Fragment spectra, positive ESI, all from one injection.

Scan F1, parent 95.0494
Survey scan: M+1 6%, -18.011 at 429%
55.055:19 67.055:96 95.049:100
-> The ion is C6H7O+. This scan alone may not settle the call. Estimated probability 0.95. Eluted at 3.7 min. Energy setting: 30.
Annotated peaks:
  67.055 C5H7+ (CO lost)
  95.049 C6H7O+ (precursor)

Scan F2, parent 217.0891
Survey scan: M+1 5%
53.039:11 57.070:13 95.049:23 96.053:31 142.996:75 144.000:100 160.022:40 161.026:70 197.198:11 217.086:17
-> Probably not a sample metabolite as such: magnesium adduct ion, MgC4H16N3O4Na+. Estimated probability 0.55. Eluted at 3.7 min. Energy setting: 30.

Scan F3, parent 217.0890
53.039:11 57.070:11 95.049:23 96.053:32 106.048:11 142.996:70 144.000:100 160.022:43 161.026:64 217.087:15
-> Probably not a sample metabolite as such: magnesium adduct ion, MgC4H16N3O4Na+. Estimated probability 0.55. Eluted at 3.8 min. Energy setting: 30.

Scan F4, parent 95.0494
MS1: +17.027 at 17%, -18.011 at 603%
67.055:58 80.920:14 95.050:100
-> The ion is C6H7O+. This scan alone may not settle the call. Estimated probability 0.95. Eluted at 3.8 min. Energy setting: 30.
Annotated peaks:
  67.055 C5H7+ (CO lost)
  95.050 C6H7O+ (precursor)

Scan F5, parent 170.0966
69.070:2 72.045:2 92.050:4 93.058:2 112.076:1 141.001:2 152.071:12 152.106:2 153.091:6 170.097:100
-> The ion is C12H12N+. Eluted at 3.9 min. Energy setting: 30.

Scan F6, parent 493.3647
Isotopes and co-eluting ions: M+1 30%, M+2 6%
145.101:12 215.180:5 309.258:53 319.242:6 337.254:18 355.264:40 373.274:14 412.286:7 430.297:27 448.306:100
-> Likely formula C28H45NO5 ([M+NH4]+, ion C28H49N2O5+). Estimated probability 0.81. Eluted at 3.8 min. Energy setting: 30.
Annotated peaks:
  145.101 C11H13+
  215.180 C16H23+
  373.274 C24H37O3+
  412.286 C26H38NO3+ (C2H11NO2 lost)
  430.297 C26H40NO4+ (C2H9NO lost)
  448.306 C26H42NO5+ (C2H7N lost)

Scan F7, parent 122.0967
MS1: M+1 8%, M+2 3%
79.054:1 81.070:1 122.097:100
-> The ion is C8H12N+. This scan alone may not settle the call. Estimated probability 0.98. Eluted at 3.7 min. Energy setting: 30.
Annotated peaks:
  79.054 C6H7+ (C2H5N lost)
  81.070 C6H9+ (C2H3N lost)
  122.097 C8H12N+ (precursor)

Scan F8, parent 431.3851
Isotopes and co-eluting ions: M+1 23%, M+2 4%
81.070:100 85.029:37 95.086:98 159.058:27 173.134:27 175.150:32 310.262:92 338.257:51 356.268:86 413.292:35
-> By mass alone: 95.086 C7H11+, 85.029 C4H5O2+, 81.070 C6H9+. Formula candidates: C24H51N2O4+ (score 0.17, explains 33%). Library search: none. Eluted at 3.9 min. Energy setting: 30.

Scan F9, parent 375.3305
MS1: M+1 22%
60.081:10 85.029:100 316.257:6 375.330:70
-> By mass alone: 85.029 C4H5O2+, 60.081 C3H10N+. Possible markers: 85.029 (the acylcarnitine marker). No confident formula. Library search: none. Eluted at 3.8 min. Energy setting: 30.

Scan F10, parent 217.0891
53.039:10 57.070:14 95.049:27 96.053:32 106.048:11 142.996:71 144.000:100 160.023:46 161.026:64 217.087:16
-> Probably not a sample metabolite as such: magnesium adduct ion, MgC4H16N3O4Na+. Estimated probability 0.55. Eluted at 3.9 min. Energy setting: 30.

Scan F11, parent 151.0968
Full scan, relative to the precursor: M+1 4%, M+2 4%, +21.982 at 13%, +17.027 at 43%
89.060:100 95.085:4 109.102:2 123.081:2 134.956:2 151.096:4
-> Likely Triethylene glycol, OCCOCCOCCO (C6H14O4, [M+H]+). Class: Organooxygen compounds. Estimated probability 0.76. Eluted at 3.9 min. Energy setting: 30.
Annotated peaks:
  89.060 C4H9O2+ (C2H6O2 lost)
  151.096 C6H15O4+ (precursor)
Possible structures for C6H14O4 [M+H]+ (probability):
  Triethylene glycol, OCCOCCOCCO, p=76%
  other, p=24%

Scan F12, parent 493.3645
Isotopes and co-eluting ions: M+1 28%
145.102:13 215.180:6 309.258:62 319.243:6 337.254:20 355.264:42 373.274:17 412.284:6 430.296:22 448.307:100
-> Likely formula C28H45NO5 ([M+NH4]+, ion C28H49N2O5+). Estimated probability 0.81. Eluted at 3.9 min. Energy setting: 30.
Annotated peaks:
  145.102 C11H13+
  215.180 C16H23+
  373.274 C24H37O3+
  430.296 C26H40NO4+ (C2H9NO lost)
  448.307 C26H42NO5+ (C2H7N lost)

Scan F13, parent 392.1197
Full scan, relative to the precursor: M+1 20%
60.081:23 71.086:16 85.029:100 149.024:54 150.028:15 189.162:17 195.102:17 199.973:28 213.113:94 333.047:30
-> Tentative composition C15H22NO11+. This scan alone may not settle the call. Estimated probability 0.72. Eluted at 3.8 min. Energy setting: 30.
Annotated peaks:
  71.086 C5H11+
  85.029 C4H5O2+
  149.024 C8H5O3+
  195.102 C11H15O3+
  213.113 C11H17O4+
  333.047 C12H13O11+ (C3H9N lost)

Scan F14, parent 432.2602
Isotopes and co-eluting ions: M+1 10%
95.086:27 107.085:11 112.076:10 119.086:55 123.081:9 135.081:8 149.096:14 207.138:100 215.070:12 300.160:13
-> Likely formula C21H34O8 ([M+NH4]+, ion C21H38NO8+). This scan alone may not settle the call. Estimated probability 0.88. Eluted at 3.8 min. Energy setting: 30.
Annotated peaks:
  95.086 C7H11+
  107.085 C8H11+
  119.086 C9H11+
  123.081 C8H11O+
  135.081 C9H11O+
  149.096 C10H13O+
  207.138 C13H19O2+
  215.070 C13H11O3+
  300.160 C18H22NO3+

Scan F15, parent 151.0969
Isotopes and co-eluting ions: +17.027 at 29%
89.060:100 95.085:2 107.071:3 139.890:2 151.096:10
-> Likely formula C6H14O4 ([M+H]+, ion C6H15O4+). Estimated probability 0.90. Eluted at 3.7 min. Energy setting: 30.
Annotated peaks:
  89.060 C4H9O2+ (C2H6O2 lost)
  151.096 C6H15O4+ (precursor)
Possible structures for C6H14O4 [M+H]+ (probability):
  Triethylene glycol, OCCOCCOCCO, p=41%
  other, p=59%

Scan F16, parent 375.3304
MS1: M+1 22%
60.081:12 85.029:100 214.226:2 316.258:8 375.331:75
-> By mass alone: 85.029 C4H5O2+, 60.081 C3H10N+. Possible markers: 85.029 (the acylcarnitine marker). No confident formula. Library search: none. Eluted at 3.8 min. Energy setting: 30.

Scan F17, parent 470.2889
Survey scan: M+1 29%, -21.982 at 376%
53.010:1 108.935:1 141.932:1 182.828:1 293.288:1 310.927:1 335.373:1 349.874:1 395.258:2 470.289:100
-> Tentative composition C26H41NNaO5+. This scan alone may not settle the call. Eluted at 3.7 min. Energy setting: 30.

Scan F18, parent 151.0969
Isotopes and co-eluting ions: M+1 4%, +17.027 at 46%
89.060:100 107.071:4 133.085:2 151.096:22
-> Likely Triethylene glycol, OCCOCCOCCO (C6H14O4, [M+H]+). Class: Organooxygen compounds. Estimated probability 0.81. Eluted at 3.8 min. Energy setting: 30.
Annotated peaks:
  89.060 C4H9O2+ (C2H6O2 lost)
  107.071 C4H11O3+ (C2H4O lost)
  151.096 C6H15O4+ (precursor)
Possible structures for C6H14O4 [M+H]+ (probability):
  Triethylene glycol, OCCOCCOCCO, p=81%
  other, p=19%

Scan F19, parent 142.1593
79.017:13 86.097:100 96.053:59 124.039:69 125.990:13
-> The ion is C9H20N+. Some main peaks are unassigned, so the spectrum may be mixed. The spectrum may be mixed. Eluted at 3.9 min. Energy setting: 30.

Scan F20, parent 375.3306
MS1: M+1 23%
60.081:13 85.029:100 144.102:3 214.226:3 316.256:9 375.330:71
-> By mass alone: 85.029 C4H5O2+, 60.081 C3H10N+. Possible markers: 85.029 (the acylcarnitine marker). No confident formula. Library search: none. Eluted at 3.9 min. Energy setting: 30.

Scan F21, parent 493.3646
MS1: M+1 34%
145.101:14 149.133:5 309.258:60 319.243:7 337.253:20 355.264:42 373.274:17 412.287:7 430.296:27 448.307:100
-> Likely formula C28H45NO5 ([M+NH4]+, ion C28H49N2O5+). Estimated probability 0.81. Eluted at 3.8 min. Energy setting: 30.
Annotated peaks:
  145.101 C11H13+
  149.133 C11H17+
  373.274 C24H37O3+
  412.287 C26H38NO3+ (C2H11NO2 lost)
  430.296 C26H40NO4+ (C2H9NO lost)
  448.307 C26H42NO5+ (C2H7N lost)

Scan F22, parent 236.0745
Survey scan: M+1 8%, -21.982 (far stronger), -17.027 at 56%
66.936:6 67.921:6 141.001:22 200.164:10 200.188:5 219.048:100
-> Likely Diphenylsulfone, O=S(=O)(c1ccccc1)c1ccccc1 (C12H10O2S, [M+NH4]+). This scan alone may not settle the call. Estimated probability 0.89. Eluted at 3.8 min. Energy setting: 30.
Annotated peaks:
  141.001 C6H5O2S+ (C6H9N lost)
  219.048 C12H11O2S+ (NH3 lost)
Possible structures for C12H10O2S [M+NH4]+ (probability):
  Diphenylsulfone, O=S(=O)(c1ccccc1)c1ccccc1, p=89%
  other, p=11%

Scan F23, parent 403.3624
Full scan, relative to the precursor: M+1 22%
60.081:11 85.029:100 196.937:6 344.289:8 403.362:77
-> By mass alone: 85.029 C4H5O2+, 60.081 C3H10N+. Possible markers: 85.029 (the acylcarnitine marker). No confident formula. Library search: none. Eluted at 3.7 min. Energy setting: 30.

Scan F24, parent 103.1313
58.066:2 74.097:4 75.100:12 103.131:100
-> The ion is C6H16N+. The selected precursor is its M+1 isotope peak. Eluted at 3.7 min. Energy setting: 30.

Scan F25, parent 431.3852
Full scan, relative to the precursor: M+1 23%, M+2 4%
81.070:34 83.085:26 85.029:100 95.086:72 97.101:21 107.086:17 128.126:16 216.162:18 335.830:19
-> By mass alone: 107.086 C8H11+, 97.101 C7H13+, 95.086 C7H11+, 85.029 C4H5O2+, 83.085 C6H11+, 81.070 C6H9+. No confident formula. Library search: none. Eluted at 3.7 min. Energy setting: 30.

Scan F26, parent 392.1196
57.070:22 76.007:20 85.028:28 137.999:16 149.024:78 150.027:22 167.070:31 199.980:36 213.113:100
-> Tentative composition C15H22NO11+. This scan alone may not settle the call. Estimated probability 0.72. Eluted at 3.8 min. Energy setting: 30.
Annotated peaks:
  57.070 C4H9+
  85.028 C4H5O2+
  149.024 C8H5O3+
  167.070 C9H11O3+
  213.113 C11H17O4+

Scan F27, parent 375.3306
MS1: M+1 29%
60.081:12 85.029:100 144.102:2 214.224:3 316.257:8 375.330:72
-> By mass alone: 85.029 C4H5O2+, 60.081 C3H10N+. Possible markers: 85.029 (the acylcarnitine marker). No confident formula. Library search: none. Eluted at 3.7 min. Energy setting: 30.

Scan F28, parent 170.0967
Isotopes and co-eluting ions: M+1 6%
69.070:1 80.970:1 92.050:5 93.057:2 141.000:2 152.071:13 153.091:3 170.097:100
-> The ion is C12H12N+. Eluted at 3.8 min. Energy setting: 30.

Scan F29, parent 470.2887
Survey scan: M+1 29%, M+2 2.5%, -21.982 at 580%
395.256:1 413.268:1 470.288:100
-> Likely formula C26H41NO5 ([M+Na]+, ion C26H41NNaO5+). Estimated probability 0.83. Eluted at 3.8 min. Energy setting: 30.
Annotated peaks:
  395.256 C24H36NaO3+ (C2H5NO2 lost)
  413.268 C24H38NaO4+ (C2H3NO lost)
  470.288 C26H41NNaO5+ (precursor)
Possible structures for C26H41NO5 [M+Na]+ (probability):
  CC(CCC(=O)NCC(=O)O)C1CCC2C3CCC4CC(=O)CCC4(C)C3CC(O)C12C (in silico), p=12%
  CC(CCC(=O)NCC(=O)O)C1CCC2C3C(O)CC4CC(=O)CCC4(C)C3CCC12C (in silico), p=3%
  other, p=85%

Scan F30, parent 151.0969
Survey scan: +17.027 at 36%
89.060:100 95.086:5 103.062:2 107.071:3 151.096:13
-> Likely formula C6H14O4 ([M+H]+, ion C6H15O4+). Estimated probability 0.89. Eluted at 3.8 min. Energy setting: 30.
Annotated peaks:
  89.060 C4H9O2+ (C2H6O2 lost)
  151.096 C6H15O4+ (precursor)
Possible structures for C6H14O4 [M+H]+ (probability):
  Triethylene glycol, OCCOCCOCCO, p=41%
  other, p=59%

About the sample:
Source: Homo sapiens
Instrument: Thermo Q Exactive Plus Orbitrap
Time: time point 5
Material: jejunum lumen supernatant
Method: HILIC, positive mode
Run details: factor: Time point 5
Study: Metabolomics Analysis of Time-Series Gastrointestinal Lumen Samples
